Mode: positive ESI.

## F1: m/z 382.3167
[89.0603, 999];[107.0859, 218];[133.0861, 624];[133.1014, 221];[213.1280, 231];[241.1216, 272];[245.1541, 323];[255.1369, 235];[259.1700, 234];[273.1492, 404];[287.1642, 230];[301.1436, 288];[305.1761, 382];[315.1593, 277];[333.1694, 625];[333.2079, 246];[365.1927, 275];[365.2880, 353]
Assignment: Main product ions: 133.1014 C10H13+, 133.0861 C6H13O3+, 107.0859 C8H11+, 89.0603 C4H9O2+. Ion C19H44NO6+, likely [M+NH4]+ of C19H40O6; structure open. Some main peaks are unassigned, so the spectrum may be mixed. tR 603 s.

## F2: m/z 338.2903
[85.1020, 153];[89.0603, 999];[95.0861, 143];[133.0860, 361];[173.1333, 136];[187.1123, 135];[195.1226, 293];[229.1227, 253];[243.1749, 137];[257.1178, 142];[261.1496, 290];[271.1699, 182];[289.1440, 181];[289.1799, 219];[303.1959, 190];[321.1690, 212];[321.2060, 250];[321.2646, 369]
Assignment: Neutral losses: NH3 to 321.2646. Composition C17H40NO5+; not identified further. This scan alone may not settle the call. tR 603 s.

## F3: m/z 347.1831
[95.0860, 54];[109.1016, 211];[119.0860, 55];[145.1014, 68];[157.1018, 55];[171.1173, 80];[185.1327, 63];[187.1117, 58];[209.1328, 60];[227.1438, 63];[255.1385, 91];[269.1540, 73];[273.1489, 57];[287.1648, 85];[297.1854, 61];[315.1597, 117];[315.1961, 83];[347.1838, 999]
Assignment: Ion C18H28NaO5+, likely [M+Na]+ of C18H28O5; structure open. This scan alone may not settle the call. Confidence 0.83. tR 605 s.

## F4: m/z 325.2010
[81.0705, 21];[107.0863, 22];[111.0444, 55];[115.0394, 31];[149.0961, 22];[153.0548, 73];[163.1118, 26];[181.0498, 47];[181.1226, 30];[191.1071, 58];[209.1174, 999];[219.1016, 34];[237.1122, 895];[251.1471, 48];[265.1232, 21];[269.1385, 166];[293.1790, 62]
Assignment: Neutral losses: C4H8 to 269.1385. Assigned ions: 269.1385 C14H21O5+, 237.1122 C13H17O4+, 209.1174 C12H17O3+, 191.1071 C12H15O2+, 153.0548 C8H9O3+, 111.0444 C6H7O2+. Ion C18H29O5+, likely [M+H]+ of C18H28O5; structure open. Confidence 0.83. tR 607 s.

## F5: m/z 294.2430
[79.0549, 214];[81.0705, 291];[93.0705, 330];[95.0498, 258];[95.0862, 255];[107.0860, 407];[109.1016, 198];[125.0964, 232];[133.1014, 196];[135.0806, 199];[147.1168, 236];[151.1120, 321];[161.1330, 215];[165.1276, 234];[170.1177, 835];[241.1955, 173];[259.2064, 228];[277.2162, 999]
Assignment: Neutral losses: H2O + NH3 to 259.2064. Assigned ions: 170.1177 C9H16NO2+, 151.1120 C10H15O+, 107.0860 C8H11+, 93.0705 C7H9+. Composition C18H32NO2+; not identified further. Confidence 0.98. tR 607 s.

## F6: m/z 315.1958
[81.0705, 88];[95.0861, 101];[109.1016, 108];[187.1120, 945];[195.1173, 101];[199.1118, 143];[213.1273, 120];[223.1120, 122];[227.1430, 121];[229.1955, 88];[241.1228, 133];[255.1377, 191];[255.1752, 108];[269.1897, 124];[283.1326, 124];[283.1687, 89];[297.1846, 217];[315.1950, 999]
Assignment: Neutral losses: C2H4O2 to 255.1752. Main product ions: 241.1228 C16H17O2+, 227.1430 C16H19O+, 199.1118 C14H15O+, 187.1120 C13H15O+. Tentatively CC(C)c1ccc2c(c1)C(=O)CC1C(C)(C(=O)O)CCCC21C or a related isomer (C20H26O3, [M+H]+). Confidence 0.54. tR 608 s.
Structure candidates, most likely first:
- CC(C)c1ccc2c(c1)C(=O)CC1C(C)(C(=O)O)CCCC21C as [M+H]+, p=0.32
- CC(C)c1ccc2c(c1)C(=O)CC1C(C)(OC=O)CCCC21C as [M+H]+, p=0.11
- CC(C)c1ccc2c(c1)C(OO)CC1C(C)(C(=O)O)CCCC21C as [M+H-H2O]+, p=0.08
- CC(C)(O)c1ccc2c(c1)C(O)CC1C(C)(C(=O)O)CCCC21C as [M+H-H2O]+, p=0.08
- none of these, p=0.41

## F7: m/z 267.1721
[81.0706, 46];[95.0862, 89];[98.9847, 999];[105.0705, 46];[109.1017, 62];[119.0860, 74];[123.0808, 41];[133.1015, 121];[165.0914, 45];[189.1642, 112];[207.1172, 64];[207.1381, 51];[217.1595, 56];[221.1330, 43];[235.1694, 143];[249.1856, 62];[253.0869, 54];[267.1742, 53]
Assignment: Peaks explained: 133.1015 C10H13+, 119.0860 C9H11+, 109.1017 C8H13+, 98.9847 H4O4P+, 95.0862 C7H11+, 81.0706 C6H9+. Ion C12H28O4P+, likely [M+H]+ of C12H27O4P; structure open. Likely class: Organic phosphoric acids and derivatives. Confidence 0.85. tR 611 s.
Structure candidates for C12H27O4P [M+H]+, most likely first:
- Tributyl phosphate, CCCCOP(=O)(OCCCC)OCCCC, p=0.06
- Triisobutyl phosphate, CC(C)COP(=O)(OCC(C)C)OCC(C)C, p=0.05
- none of these, p=0.89

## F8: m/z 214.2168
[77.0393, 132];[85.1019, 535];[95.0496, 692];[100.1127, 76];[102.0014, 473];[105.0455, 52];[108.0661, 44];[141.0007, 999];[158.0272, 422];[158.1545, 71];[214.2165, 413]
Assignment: Peaks explained: 158.1545 C9H20NO+, 100.1127 C6H14N+, 85.1019 C6H13+. Ion formula probably C13H28NO+. tR 612 s.

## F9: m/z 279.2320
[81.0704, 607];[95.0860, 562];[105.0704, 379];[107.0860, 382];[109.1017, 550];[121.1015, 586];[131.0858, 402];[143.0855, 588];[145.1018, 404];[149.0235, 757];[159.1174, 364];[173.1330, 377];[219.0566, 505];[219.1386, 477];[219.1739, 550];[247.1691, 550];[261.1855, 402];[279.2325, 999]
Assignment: Assigned ions: 143.0855 C11H11+, 121.1015 C9H13+, 81.0704 C6H9+. Composition C18H31O2+; not identified further. Confidence 1.00. tR 614 s.

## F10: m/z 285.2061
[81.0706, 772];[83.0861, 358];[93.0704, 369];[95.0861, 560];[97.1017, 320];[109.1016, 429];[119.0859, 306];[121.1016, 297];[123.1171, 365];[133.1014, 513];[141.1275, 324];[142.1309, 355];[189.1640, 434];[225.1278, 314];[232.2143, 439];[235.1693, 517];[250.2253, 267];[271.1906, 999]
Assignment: Fragments: 271.1906 C15H27O4+, 235.1693 C15H23O2+, 95.0861 C7H11+, 81.0706 C6H9+. Ion C16H29O4+, likely [M+H]+ of C16H28O4; structure open. Confidence 0.86. tR 615 s.

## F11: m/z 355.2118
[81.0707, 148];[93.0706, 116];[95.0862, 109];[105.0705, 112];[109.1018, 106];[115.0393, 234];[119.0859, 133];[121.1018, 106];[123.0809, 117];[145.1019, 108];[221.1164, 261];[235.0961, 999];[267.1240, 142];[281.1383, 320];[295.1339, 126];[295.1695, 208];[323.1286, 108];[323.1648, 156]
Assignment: Ion formula probably C19H31O6+. This scan alone may not settle the call. tR 617 s.

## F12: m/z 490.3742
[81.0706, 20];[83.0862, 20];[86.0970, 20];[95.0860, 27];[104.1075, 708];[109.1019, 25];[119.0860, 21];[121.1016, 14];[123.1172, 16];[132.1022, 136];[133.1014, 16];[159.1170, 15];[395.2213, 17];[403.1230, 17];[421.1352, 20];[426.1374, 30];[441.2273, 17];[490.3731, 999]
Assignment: Main product ions: 132.1022 C6H14NO2+, 104.1075 C5H14NO+. Likely LDGCC 16:0, CCCCCCCCCCCCCCCC(=O)OCC(O)COC(OCC[N+](C)(C)C)C(=O)[O-] or a close isomer (C26H51NO7, [M+H]+). Confidence 0.79. tR 618 s.
Structure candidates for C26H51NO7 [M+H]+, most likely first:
- LDGCC 16:0, CCCCCCCCCCCCCCCC(=O)OCC(O)COC(OCC[N+](C)(C)C)C(=O)[O-], p=0.79
- none of these, p=0.21

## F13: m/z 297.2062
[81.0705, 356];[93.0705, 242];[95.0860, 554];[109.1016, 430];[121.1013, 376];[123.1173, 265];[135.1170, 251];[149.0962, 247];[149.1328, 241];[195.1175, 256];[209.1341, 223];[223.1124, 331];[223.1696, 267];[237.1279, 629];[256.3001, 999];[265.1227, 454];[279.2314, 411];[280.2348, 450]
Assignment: Composition C17H29O4+; not identified further. This scan alone may not settle the call. Confidence 0.96. tR 619 s.

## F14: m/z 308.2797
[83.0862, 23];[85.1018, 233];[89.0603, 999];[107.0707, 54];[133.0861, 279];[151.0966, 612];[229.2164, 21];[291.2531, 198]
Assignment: Neutral losses: NH3 to 291.2531. Fragment formulas: 151.0966 C6H15O4+, 107.0707 C4H11O3+, 85.1018 C6H13+. Tentatively 2-[2-(2-decoxyethoxy)ethoxy]ethanol, CCCCCCCCCCOCCOCCOCCO or a related isomer (C16H34O4, [M+NH4]+). Likely class: Organooxygen compounds. Confidence 0.56. tR 620 s.
Structure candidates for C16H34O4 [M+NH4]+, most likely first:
- 2-[2-(2-decoxyethoxy)ethoxy]ethanol, CCCCCCCCCCOCCOCCOCCO, p=0.56
- 2-[2-[2-(8-methylnonoxy)ethoxy]ethoxy]ethanol, CC(C)CCCCCCCOCCOCCOCCO, p=0.11
- none of these, p=0.33

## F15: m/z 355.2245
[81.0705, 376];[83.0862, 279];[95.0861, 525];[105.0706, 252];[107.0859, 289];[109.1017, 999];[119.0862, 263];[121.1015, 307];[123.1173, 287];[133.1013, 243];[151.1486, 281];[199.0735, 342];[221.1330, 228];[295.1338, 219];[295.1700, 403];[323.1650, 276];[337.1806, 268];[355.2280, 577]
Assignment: Small ions: 121.1015 C9H13+, 109.1017 C8H13+, 107.0859 C8H11+, 95.0861 C7H11+, 81.0705 C6H9+. No confident formula. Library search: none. tR 621 s.

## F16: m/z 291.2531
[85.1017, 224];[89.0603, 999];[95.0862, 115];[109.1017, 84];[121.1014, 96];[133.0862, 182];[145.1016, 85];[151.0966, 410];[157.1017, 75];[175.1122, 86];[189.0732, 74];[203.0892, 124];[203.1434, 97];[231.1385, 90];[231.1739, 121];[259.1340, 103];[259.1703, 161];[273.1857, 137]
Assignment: Main product ions: 151.0966 C6H15O4+, 121.1014 C9H13+, 109.1017 C8H13+, 95.0862 C7H11+, 85.1017 C6H13+. Ion C16H35O4+, likely [M+H]+ of C16H34O4; structure open. Likely class: Organooxygen compounds. Confidence 0.79. tR 622 s.
Structure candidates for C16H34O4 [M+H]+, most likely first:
- 2-[2-(2-decoxyethoxy)ethoxy]ethanol, CCCCCCCCCCOCCOCCOCCO, p=0.38
- none of these, p=0.62

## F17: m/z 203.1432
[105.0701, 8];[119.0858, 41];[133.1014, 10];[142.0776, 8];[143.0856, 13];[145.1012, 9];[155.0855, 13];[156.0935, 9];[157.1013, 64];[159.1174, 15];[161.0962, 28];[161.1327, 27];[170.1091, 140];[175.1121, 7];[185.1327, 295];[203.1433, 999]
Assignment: Neutral losses: H2O to 185.1327, C2H6O to 157.1013. Fragment formulas: 185.1327 C14H17+, 161.0962 C11H13O+, 157.1013 C12H13+, 119.0858 C9H11+. Ion C14H19O+, likely [M+H]+ of C14H18O; structure open. Confidence 0.72. tR 622 s.

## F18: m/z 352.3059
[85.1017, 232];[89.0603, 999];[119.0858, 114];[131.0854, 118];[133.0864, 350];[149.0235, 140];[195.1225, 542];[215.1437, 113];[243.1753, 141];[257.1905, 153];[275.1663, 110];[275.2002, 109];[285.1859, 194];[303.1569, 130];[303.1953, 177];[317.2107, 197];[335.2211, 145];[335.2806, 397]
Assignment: Neutral losses: NH3 to 335.2806. Ion C18H42NO5+, likely [M+NH4]+ of C18H38O5; structure open. Likely class: Organooxygen compounds. This scan alone may not settle the call. Confidence 0.92. tR 622 s.
Structure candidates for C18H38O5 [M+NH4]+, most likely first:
- 2-[2-[2-(2-decoxyethoxy)ethoxy]ethoxy]ethanol, CCCCCCCCCCOCCOCCOCCOCCO, p=0.33
- 2-[2-[2-[2-(8-methylnonoxy)ethoxy]ethoxy]ethoxy]ethanol, CC(C)CCCCCCCOCCOCCOCCOCCO, p=0.04
- none of these, p=0.63

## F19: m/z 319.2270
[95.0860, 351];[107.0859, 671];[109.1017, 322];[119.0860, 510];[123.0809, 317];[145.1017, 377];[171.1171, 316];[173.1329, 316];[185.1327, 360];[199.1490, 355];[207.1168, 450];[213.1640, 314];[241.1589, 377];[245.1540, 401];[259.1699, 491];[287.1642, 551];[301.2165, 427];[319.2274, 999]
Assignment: Neutral losses: H2O to 301.2165. Peaks explained: 259.1699 C17H23O2+, 119.0860 C9H11+, 107.0859 C8H11+. Ion C20H31O3+, likely [M+H]+ of C20H30O3; structure open. Confidence 0.84. tR 623 s.
Structure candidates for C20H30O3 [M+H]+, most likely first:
- Isosteviol, CC12CCC3C(CCC4C(C)(C(=O)O)CCCC34C)(CC1=O)C2, p=0.16
- Steviol, C=C1CC23CCC4C(C)(C(=O)O)CCCC4(C)C2CCC1(O)C3, p=0.09
- C=CC1(C)C=C2CCC3C(C)(C(=O)O)CCCC3(C)C2CC1O, p=0.06
- (Ent-7alpha)-7-Hydroxy-8(14),15-pimaradien-19-oic acid, C=CC1(C)C=C2C(O)CC3C(C)(C(=O)O)CCCC3(C)C2CC1, p=0.03
- Cyathin A3, CC(C)C1=C2C3CC(O)C(CO)=CC(=O)C3(C)CCC2(C)CC1, p=0.03
- none of these, p=0.63

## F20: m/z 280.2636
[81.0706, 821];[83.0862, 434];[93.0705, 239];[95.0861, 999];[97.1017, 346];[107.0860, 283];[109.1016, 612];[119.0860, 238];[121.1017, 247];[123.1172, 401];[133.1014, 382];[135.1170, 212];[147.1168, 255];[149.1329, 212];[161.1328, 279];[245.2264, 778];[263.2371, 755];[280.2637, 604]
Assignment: Neutral losses: NH3 to 263.2371, H2O + NH3 to 245.2264. Peaks explained: 245.2264 C18H29+, 95.0861 C7H11+, 81.0706 C6H9+. Probably FA 18:2 amide, C18H33NO, as [M+H]+. Confidence 0.79. tR 623 s.

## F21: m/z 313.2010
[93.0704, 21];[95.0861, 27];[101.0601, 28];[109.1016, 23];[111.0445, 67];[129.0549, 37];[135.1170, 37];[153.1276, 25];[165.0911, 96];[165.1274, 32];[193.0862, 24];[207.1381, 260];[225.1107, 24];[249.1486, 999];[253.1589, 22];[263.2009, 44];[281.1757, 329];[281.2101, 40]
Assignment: Neutral losses: CH4O to 281.1757. Peaks explained: 281.1757 C16H25O4+, 249.1486 C15H21O3+. Ion C17H29O5+, likely [M+H]+ of C17H28O5; structure open. Confidence 0.86. tR 623 s.

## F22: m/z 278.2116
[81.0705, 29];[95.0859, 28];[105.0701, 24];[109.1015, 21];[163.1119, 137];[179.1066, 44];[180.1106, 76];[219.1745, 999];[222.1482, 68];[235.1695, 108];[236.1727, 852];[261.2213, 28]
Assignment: Fragment formulas: 219.1745 C15H23O+, 163.1119 C11H15O+. Ion formula probably C17H28NO2+. Confidence 0.73. tR 624 s.

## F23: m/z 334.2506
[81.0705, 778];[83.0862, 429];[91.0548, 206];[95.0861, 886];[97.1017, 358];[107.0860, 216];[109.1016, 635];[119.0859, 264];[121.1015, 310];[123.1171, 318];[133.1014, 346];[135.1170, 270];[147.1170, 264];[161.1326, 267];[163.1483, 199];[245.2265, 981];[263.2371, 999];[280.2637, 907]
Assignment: Small ions: 109.1016 C8H13+, 97.1017 C7H13+, 95.0861 C7H11+, 83.0862 C6H11+, 81.0705 C6H9+. No confident formula. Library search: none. tR 625 s.

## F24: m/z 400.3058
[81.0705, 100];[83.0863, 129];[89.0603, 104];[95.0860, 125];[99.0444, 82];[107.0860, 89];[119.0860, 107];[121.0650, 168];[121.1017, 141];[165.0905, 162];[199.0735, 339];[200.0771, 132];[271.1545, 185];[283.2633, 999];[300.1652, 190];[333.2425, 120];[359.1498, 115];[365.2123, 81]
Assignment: Assigned ions: 271.1545 C14H23O5+, 121.1017 C9H13+, 121.0650 C8H9O+, 119.0860 C9H11+, 95.0860 C7H11+, 83.0863 C6H11+. Ion C22H42NO5+, likely [M+NH4]+ of C22H38O5; structure open. tR 626 s.

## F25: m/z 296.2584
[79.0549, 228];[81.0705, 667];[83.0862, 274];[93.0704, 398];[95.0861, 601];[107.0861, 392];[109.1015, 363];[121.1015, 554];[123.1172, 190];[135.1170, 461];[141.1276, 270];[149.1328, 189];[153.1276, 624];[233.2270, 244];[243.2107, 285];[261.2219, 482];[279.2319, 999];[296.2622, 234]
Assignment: Neutral losses: NH3 to 279.2319, H2O + NH3 to 261.2219. Fragments: 153.1276 C10H17O+, 121.1015 C9H13+, 95.0861 C7H11+, 81.0705 C6H9+. Composition C18H34NO2+; not identified further. Confidence 1.00. tR 628 s.

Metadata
Source given for the study: environmental samples
Acquired on: Q Exactive
Study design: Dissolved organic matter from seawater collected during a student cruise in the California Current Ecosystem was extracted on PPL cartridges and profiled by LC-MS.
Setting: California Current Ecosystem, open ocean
Extract: solid-phase extraction, PPL cartridge
Material: seawater dissolved organic matter
Title: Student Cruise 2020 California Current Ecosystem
